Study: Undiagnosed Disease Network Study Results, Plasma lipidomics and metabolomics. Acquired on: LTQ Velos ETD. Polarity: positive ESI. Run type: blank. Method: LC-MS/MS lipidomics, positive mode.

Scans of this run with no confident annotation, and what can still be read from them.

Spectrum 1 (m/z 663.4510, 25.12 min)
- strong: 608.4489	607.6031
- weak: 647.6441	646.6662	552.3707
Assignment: Tentative composition C42H64O4P+. A better scan would help confirm this. Some main peaks are unassigned, so the spectrum may be mixed.

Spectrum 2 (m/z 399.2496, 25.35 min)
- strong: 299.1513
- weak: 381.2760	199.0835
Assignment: The ion is C18H40O7P+. A better scan would help confirm this. Some main peaks are unassigned, so the spectrum may be mixed.

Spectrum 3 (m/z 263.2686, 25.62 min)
- strong: 132.1380 [C7H18NO+]
Assignment: Tentative composition C14H35N2O2+. (p = 0.74)

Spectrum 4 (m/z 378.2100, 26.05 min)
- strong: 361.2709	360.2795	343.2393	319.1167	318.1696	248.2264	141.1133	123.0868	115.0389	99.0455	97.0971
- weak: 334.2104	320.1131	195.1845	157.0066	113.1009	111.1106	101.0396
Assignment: Fragments with one fitting formula: 115.0389 C5H7O3+, 101.0396 C8H5+. Formula: undetermined. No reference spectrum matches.

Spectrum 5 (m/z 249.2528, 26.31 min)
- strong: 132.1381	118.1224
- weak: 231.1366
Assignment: Fragments with one fitting formula: 132.1381 C7H18NO+, 118.1224 C6H16NO+. Formula: undetermined. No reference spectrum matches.

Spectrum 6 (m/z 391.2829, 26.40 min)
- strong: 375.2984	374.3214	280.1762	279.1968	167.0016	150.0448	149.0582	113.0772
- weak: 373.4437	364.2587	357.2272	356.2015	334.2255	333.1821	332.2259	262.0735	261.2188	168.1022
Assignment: Tentative composition C24H39O4+.

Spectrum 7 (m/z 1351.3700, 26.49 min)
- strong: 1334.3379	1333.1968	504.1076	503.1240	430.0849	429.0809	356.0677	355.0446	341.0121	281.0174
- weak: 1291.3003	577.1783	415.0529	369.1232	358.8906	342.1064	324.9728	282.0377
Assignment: Likely siloxane background ion. A better scan would help confirm this. (p = 0.93)

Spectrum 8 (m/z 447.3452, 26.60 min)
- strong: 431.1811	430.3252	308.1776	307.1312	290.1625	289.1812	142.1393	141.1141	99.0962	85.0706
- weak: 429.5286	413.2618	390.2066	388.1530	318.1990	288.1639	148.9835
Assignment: Tentative composition C28H47O4+. Some main peaks are unassigned, so the spectrum may be mixed.

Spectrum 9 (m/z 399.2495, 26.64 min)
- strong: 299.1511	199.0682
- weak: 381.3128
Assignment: The ion is C18H40O7P+. A better scan would help confirm this. Some main peaks are unassigned, so the spectrum may be mixed.

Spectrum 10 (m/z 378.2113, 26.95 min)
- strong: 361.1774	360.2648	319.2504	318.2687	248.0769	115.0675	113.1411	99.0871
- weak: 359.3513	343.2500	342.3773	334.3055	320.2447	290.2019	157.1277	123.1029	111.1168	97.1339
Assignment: Fragments with one fitting formula: 111.1168 C8H15+. Formula: undetermined. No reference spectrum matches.

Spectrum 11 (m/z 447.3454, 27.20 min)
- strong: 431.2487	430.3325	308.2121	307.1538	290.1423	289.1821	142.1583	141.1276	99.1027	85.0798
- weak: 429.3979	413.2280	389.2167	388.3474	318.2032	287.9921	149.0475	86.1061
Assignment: Tentative composition C28H47O4+. Some main peaks are unassigned, so the spectrum may be mixed.

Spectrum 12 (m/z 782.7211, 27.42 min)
- strong: 763.8585	551.5018 [C35H67O4+]	537.5100	523.4976	509.5037	495.4727
- weak: 764.8304	565.5165 [C36H69O4+]
Assignment: The ion is C48H96NO6+. Class: Glycerolipids. (p = 0.97)

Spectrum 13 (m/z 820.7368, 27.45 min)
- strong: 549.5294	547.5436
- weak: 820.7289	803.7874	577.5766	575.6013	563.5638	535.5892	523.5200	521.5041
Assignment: Tentative composition C51H98NO6+. A better scan would help confirm this.

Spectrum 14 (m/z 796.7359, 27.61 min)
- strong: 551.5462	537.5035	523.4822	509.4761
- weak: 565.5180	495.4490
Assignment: Tentative composition C49H98NO6+.

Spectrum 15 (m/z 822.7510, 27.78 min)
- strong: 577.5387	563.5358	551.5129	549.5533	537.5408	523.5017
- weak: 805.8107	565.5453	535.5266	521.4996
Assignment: Tentative composition C51H100NO6+. A better scan would help confirm this.

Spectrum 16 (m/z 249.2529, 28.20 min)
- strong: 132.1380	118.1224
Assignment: Fragments with one fitting formula: 132.1380 C7H18NO+, 118.1224 C6H16NO+. Formula: undetermined. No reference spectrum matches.

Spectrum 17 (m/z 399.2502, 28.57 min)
- strong: 299.1763 [C16H28O3P+]	199.0750
- weak: 381.3363
Assignment: [M+H]+ of C18H39O7P, probably Tri(butoxyethyl)phosphate, CCCCOCCOP(=O)(OCCOCCCC)OCCOCCCC. Class: Organic phosphoric acids and derivatives. A better scan would help confirm this. (p = 0.85).
Chance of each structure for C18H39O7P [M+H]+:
  Tri(butoxyethyl)phosphate, CCCCOCCOP(=O)(OCCOCCCC)OCCOCCCC (0.85)
  other (0.15)

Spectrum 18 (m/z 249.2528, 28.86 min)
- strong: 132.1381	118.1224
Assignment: Fragments with one fitting formula: 132.1381 C7H18NO+, 118.1224 C6H16NO+. Formula: undetermined. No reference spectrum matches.

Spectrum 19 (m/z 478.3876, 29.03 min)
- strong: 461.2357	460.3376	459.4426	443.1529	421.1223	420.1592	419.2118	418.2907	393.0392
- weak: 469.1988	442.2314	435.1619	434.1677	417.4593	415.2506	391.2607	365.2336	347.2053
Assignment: Tentative composition C29H52NO4+. A better scan would help confirm this.

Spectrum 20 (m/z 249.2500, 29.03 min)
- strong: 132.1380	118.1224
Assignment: Formula: undetermined. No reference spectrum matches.

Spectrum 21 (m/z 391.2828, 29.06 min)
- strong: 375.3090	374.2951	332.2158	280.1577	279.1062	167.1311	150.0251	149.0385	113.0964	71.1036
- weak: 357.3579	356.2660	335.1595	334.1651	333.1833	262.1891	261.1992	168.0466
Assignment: Tentative composition C24H39O4+. Some main peaks are unassigned, so the spectrum may be mixed.

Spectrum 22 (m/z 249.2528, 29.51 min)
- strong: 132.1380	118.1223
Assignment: Fragments with one fitting formula: 132.1380 C7H18NO+, 118.1223 C6H16NO+. Formula: undetermined. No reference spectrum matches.

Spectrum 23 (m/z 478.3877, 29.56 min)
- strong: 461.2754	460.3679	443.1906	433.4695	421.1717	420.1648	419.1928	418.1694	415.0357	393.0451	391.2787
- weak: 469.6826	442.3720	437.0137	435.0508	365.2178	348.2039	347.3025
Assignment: Tentative composition C29H52NO4+. A better scan would help confirm this.

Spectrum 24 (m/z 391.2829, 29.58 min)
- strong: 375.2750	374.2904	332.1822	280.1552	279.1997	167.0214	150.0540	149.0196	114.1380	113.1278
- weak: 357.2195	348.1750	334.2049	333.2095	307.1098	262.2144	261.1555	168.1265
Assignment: Tentative composition C24H39O4+. Some main peaks are unassigned, so the spectrum may be mixed.

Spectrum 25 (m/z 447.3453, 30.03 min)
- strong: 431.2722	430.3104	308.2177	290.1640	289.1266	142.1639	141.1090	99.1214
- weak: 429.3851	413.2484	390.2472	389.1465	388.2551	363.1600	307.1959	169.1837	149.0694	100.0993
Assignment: Tentative composition C28H47O4+. A better scan would help confirm this. Some main peaks are unassigned, so the spectrum may be mixed.
